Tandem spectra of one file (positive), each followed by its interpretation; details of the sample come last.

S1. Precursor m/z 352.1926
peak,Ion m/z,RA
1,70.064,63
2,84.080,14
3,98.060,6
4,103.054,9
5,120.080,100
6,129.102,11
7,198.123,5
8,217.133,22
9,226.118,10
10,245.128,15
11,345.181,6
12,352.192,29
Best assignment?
Fragments with one fitting formula: 103.054 C8H7+, 84.080 C5H10N+. It comes off at 1.2 min.

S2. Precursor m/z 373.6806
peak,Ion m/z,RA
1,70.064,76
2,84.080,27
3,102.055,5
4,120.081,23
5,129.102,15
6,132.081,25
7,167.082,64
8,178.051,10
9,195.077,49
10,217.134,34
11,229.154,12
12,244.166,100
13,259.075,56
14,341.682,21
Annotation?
Fragments with one fitting formula: 167.082 C8H11N2O2+, 132.081 C9H10N+, 129.102 C6H13N2O+, 120.081 C8H10N+, 84.080 C5H10N+. Often a marker: 120.081 (phenylalanine immonium), 84.080 (lysine or pipecolate immonium); isomers are possible. It comes off at 3.8 min.

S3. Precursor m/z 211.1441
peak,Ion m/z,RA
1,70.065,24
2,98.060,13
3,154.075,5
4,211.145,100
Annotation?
Likely formula C11H18N2O2 ([M+H]+, ion C11H19N2O2+). It comes off at 4.0 min.
Ranked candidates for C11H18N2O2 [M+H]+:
  Cyclo(proline-leucine), CC(C)CC1NC(=O)C2CCCN2C1=O 0.38
  not listed 0.62

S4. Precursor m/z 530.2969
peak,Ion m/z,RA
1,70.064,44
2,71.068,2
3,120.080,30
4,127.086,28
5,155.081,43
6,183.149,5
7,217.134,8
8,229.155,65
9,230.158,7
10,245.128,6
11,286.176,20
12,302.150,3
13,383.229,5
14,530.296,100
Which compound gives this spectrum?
[M+H]+ of C27H39N5O6; a weak lead is CCC(C)C(NC(=O)C1CCCN1C(=O)CNC(=O)C1CCCN1C(=O)C(N)Cc1ccccc1)C(=O)O or something close to it. It comes off at 5.0 min.
Ranked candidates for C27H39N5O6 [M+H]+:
  CCC(C)C(NC(=O)C1CCCN1C(=O)CNC(=O)C1CCCN1C(=O)C(N)Cc1ccccc1)C(=O)O 0.40
  CC(C)CC(NC(=O)C1CCCN1C(=O)CNC(=O)C1CCCN1C(=O)C(N)Cc1ccccc1)C(=O)O (in silico) 0.04
  not listed 0.56

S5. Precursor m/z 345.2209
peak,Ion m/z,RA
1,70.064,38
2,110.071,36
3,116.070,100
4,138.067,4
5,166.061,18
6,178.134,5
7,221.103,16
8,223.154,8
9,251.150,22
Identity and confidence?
Fragments with one fitting formula: 116.070 C5H10NO2+, 110.071 C5H8N3+. Often a marker: 110.071 (histidine immonium); isomers are possible. It comes off at 5.7 min.

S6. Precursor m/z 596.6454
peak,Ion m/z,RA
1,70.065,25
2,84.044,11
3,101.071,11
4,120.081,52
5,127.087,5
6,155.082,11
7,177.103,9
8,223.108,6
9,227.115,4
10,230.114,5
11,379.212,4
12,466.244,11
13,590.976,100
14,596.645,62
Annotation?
Fragments with one fitting formula: 155.082 C7H11N2O2+, 120.081 C8H10N+, 101.071 C4H9N2O+, 84.044 C4H6NO+, 70.065 C4H8N+. Often a marker: 120.081 (phenylalanine immonium), 70.065 (proline immonium); isomers are possible. It comes off at 6.0 min.

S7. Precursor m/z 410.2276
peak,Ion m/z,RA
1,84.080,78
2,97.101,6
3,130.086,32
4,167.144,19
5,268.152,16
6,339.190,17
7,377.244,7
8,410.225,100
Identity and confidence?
Best ion formula, uncertain: C18H33N3NaO6+. It comes off at 7.2 min.

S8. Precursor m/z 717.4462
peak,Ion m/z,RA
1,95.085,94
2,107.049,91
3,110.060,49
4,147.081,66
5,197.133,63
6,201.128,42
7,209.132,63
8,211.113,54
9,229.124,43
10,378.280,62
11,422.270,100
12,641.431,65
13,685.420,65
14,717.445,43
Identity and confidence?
Neutral losses: CH4O to 685.420. Fragments with one fitting formula: 110.060 C6H8NO+, 107.049 C7H7O+, 95.085 C7H11+. It comes off at 7.9 min.

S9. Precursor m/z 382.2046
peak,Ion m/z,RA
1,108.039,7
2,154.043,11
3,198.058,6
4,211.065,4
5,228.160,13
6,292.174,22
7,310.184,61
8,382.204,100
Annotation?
Candidate ion formulas, none certain: C20H32NO4S+ (70% of fragment height). The first would be C20H31NO4S as [M+H]+. It comes off at 8.6 min.

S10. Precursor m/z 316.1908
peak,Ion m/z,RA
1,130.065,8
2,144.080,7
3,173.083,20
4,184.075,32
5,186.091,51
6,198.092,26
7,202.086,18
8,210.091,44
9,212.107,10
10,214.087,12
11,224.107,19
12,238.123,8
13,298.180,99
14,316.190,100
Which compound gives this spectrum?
Candidate ion formulas, none certain: C19H26NO3+ (58% of fragment height). The first would be C19H25NO3 as [M+H]+. Neutral losses: H2O to 298.180. Fragments with one fitting formula: 130.065 C9H8N+. It comes off at 8.9 min.

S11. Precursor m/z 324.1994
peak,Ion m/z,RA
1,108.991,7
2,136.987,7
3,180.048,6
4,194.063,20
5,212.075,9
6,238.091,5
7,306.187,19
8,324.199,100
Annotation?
Best ion formula, uncertain: C18H30NO2S+. It comes off at 9.4 min.

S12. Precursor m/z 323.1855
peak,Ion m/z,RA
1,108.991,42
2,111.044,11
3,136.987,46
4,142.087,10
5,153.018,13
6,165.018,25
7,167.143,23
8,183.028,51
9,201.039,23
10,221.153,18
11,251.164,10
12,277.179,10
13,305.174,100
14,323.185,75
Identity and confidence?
Likely formula C18H26O5 ([M+H]+, ion C18H27O5+). It comes off at 9.5 min.
Ranked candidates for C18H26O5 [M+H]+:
  CCCCCCCC=C(C)C(=O)c1cc(C(=O)CCO)oc1O (in silico) 0.11
  not listed 0.89

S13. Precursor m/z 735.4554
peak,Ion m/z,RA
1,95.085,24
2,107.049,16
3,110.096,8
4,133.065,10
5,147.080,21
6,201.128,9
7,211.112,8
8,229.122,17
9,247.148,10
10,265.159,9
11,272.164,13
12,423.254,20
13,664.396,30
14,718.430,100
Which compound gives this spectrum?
Candidate ion formulas, none certain: C41H64N2NaO8+ (94% of fragment height); C38H63N4O10+ (94% of fragment height). The first would be C41H64N2O8 as [M+Na]+. Neutral losses: NH3 to 718.430. Fragments with one fitting formula: 110.096 C7H12N+, 107.049 C7H7O+, 95.085 C7H11+. It comes off at 9.7 min.

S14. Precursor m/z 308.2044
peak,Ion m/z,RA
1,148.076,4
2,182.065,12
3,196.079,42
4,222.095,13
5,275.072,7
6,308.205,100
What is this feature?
Likely formula C18H29NOS ([M+H]+, ion C18H30NOS+). It comes off at 9.9 min.
Ranked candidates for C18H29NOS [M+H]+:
  Cc1cc(C(C)(C)C)c(OC(=S)N(C)C)c(C(C)(C)C)c1 0.37
  not listed 0.63

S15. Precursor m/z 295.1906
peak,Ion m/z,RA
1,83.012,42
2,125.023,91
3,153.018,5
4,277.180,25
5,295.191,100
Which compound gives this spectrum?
Likely formula C17H26O4 ([M+H]+, ion C17H27O4+). It comes off at 11.2 min.
Ranked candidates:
  CCCCCCCC(O)CC(O)Cc1cc(O)c(C)c(=O)o1 as [M+H-H2O]+ 0.14
  2-cyclopropyl-1-(3,4,5-triethoxyphenyl)ethanol, CCOc1cc(C(O)CC2CC2)cc(OCC)c1OCC as [M+H]+ 0.07
  not listed 0.79

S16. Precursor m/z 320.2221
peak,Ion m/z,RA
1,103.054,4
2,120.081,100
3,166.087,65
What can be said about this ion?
[M+H]+ of C19H29NO3, probably Phe-C10:0, CCCCCCCCCC(=O)NC(Cc1ccccc1)C(=O)O. It comes off at 11.4 min.
Ranked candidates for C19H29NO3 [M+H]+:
  Phe-C10:0, CCCCCCCCCC(=O)NC(Cc1ccccc1)C(=O)O 0.78
  not listed 0.22

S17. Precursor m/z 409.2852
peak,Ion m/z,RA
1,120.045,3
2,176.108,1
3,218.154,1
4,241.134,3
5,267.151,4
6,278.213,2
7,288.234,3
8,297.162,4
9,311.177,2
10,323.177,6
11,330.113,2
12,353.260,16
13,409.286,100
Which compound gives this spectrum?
Likely formula C26H36N2O2 ([M+H]+, ion C26H37N2O2+). It comes off at 11.9 min.

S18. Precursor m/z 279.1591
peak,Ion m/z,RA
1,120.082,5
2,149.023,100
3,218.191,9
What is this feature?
Likely formula C16H22O4 ([M+H]+, ion C16H23O4+). It comes off at 13.0 min.
Ranked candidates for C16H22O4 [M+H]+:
  Dibutyl phthalate, CCCCOC(=O)c1ccccc1C(=O)OCCCC 0.30
  Diisobutyl phthalate, CC(C)COC(=O)c1ccccc1C(=O)OCC(C)C 0.08
  Octyl hydrogen phthalate, CCCCCCCCOC(=O)c1ccccc1C(=O)O 0.06
  not listed 0.56

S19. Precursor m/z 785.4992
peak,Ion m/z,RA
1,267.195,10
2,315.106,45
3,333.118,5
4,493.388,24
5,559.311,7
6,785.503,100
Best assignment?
[M+Na]+ of C40H74O13; probably CCCCCCCCCCCC(CC(=O)O)OC(=O)CC(CCCCCCCCCCC)OC1OC(C)C(O)C(O)C1OC1OC(C)C(O)C(O)C1O or a near isomer. It comes off at 17.2 min.
Ranked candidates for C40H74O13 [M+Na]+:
  CCCCCCCCCCCC(CC(=O)O)OC(=O)CC(CCCCCCCCCCC)OC1OC(C)C(O)C(O)C1OC1OC(C)C(O)C(O)C1O 0.71
  not listed 0.29

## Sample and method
Sample origin: Burkholderia thailandensis
Instrument: impact II
Study design: Murine airway epithelial LA-4 cells and RAW264.7 macrophages were exposed to Burkholderia thailandensis at two multiplicities of infection and sampled at several times after exposure. Cell extracts and conditioned media were profiled by LC-MS/MS, alongside bacterial monocultures and unexposed cells.
Preparation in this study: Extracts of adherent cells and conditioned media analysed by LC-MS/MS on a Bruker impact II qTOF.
Strain: E264
Material: bacterial culture extract
Dataset: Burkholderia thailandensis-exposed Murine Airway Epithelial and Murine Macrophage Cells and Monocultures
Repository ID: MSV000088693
